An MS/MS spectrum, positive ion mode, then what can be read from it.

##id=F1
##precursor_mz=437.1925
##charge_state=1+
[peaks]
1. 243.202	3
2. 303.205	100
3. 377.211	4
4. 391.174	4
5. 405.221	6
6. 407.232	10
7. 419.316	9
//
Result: Tentative composition C24H30NaO6+. This ion alone may not settle the call. Much of the strong signal is not assigned to this ion. RT 11.5 min.

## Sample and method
Source: Homo sapiens
Mass spectrometer: LTQ Orbitrap Velos (Thermo Scientific)
Study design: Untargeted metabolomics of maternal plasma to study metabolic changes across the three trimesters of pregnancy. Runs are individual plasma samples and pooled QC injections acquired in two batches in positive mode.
Material: maternal plasma
Project: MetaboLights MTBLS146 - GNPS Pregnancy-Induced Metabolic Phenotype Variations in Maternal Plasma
Tags: Homo sapiens
